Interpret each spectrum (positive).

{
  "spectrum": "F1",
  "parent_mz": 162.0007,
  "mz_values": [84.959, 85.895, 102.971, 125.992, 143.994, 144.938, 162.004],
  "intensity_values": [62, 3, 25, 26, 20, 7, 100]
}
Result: Likely inorganic or metal-containing ion. Retention time: 1.5 min.

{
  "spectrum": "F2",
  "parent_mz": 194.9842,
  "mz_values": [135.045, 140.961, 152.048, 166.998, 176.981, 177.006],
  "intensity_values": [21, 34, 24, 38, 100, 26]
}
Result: Likely inorganic or metal-containing ion. Retention time: 1.3 min.

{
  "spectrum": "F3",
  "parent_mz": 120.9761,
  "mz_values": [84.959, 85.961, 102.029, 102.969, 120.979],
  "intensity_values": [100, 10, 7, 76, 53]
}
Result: Likely inorganic or metal-containing ion. Retention time: 1.5 min.

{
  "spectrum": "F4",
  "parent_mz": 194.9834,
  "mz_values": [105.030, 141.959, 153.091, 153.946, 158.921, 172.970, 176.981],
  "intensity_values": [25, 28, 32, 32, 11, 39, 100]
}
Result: Likely inorganic or metal-containing ion. A better scan would help confirm this. Retention time: 1.3 min.

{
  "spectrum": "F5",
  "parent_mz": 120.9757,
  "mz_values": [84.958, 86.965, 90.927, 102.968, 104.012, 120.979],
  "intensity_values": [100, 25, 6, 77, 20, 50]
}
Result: Likely inorganic or metal-containing ion. A better scan would help confirm this. Retention time: 1.5 min.

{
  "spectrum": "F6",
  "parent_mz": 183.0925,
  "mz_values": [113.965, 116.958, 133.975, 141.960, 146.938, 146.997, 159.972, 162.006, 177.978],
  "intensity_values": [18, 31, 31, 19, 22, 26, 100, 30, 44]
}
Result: Likely inorganic or metal-containing ion. A better scan would help confirm this. Retention time: 1.3 min.

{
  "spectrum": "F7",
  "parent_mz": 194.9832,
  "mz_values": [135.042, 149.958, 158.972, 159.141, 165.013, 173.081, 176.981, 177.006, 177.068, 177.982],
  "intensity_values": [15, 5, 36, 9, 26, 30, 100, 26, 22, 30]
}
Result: Likely inorganic or metal-containing ion. A better scan would help confirm this. Retention time: 1.7 min.

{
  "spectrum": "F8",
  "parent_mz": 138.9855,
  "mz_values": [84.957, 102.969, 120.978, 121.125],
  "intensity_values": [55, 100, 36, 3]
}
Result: Likely inorganic or metal-containing ion. A better scan would help confirm this. Retention time: 1.5 min.

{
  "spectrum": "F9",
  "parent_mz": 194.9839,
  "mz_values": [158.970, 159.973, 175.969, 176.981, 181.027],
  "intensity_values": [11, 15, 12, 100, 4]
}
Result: Likely inorganic or metal-containing ion. A better scan would help confirm this. Retention time: 1.2 min.

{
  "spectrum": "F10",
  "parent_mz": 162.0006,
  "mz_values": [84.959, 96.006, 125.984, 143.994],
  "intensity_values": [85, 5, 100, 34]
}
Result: Likely inorganic or metal-containing ion. A better scan would help confirm this. Retention time: 1.3 min.

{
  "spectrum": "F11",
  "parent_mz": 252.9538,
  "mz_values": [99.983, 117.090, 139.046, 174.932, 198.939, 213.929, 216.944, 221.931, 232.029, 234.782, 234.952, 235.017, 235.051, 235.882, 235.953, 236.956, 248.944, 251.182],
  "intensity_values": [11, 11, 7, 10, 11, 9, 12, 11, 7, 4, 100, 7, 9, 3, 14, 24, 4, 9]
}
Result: Likely inorganic or metal-containing ion. A better scan would help confirm this. Retention time: 2.2 min.

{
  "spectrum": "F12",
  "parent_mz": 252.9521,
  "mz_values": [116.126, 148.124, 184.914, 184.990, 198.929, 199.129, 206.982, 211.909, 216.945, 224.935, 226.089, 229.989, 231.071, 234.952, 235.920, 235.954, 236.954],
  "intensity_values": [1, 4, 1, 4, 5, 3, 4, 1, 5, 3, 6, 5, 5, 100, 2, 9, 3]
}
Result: Likely inorganic or metal-containing ion. Retention time: 2.2 min.

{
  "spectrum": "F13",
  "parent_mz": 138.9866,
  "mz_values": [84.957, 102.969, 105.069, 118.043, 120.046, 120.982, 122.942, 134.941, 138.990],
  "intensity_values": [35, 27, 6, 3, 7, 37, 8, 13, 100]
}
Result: Likely inorganic or metal-containing ion. A better scan would help confirm this. Retention time: 2.1 min.

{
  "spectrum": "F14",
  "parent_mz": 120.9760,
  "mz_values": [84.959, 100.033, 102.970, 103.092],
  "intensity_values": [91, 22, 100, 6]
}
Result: Likely inorganic or metal-containing ion. A better scan would help confirm this. Retention time: 1.6 min.

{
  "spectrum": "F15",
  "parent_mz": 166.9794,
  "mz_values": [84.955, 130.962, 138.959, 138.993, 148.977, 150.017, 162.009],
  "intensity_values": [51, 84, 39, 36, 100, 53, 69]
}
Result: Likely inorganic or metal-containing ion. A better scan would help confirm this. Retention time: 1.2 min.

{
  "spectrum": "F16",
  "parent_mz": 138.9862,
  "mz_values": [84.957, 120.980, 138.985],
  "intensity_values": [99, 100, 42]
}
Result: Likely inorganic or metal-containing ion. A better scan would help confirm this. Retention time: 2.0 min.

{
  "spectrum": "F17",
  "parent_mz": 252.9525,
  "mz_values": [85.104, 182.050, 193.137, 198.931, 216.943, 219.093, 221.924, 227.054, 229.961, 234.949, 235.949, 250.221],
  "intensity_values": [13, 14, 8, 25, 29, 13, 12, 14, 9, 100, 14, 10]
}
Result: Likely inorganic or metal-containing ion. Retention time: 2.5 min.

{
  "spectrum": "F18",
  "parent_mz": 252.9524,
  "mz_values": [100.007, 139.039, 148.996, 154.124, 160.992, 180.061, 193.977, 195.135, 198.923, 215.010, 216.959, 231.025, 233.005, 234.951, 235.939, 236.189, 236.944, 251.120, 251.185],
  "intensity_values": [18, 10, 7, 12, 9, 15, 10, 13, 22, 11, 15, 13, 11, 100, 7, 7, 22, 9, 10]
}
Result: Likely inorganic or metal-containing ion. A better scan would help confirm this. Retention time: 2.1 min.

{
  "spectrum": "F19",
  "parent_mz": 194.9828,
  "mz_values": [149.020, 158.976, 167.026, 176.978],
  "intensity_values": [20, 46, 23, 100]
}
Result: Likely inorganic or metal-containing ion. A better scan would help confirm this. Retention time: 1.3 min.

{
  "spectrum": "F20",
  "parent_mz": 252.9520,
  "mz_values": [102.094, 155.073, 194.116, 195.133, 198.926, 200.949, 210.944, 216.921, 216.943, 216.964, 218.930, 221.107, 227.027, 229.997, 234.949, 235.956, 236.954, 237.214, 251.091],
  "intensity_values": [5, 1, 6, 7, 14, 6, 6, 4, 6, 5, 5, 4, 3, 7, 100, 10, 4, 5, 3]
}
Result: Likely inorganic or metal-containing ion. Retention time: 2.0 min.

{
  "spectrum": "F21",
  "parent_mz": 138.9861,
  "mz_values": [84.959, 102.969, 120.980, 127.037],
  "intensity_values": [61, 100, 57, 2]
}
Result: Likely inorganic or metal-containing ion. A better scan would help confirm this. Retention time: 1.5 min.

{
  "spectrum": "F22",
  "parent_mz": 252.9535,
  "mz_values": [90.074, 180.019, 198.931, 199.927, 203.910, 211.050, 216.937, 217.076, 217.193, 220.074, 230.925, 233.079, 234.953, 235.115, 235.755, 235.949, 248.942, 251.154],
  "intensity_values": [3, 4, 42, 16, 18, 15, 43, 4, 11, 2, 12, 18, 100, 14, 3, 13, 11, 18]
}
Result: Likely inorganic or metal-containing ion. Retention time: 2.1 min.

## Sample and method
Sample origin: Homo sapiens
MS platform: maXis
Study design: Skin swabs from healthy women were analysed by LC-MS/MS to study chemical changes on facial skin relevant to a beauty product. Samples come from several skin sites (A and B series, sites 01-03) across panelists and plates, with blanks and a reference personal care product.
Sample: clinical group: healthy; method: C18 reverse phase, ESI positive, maXis; material: facial skin swab; extract: ethanol-water 1:1
Dataset: Shiseido skin samples
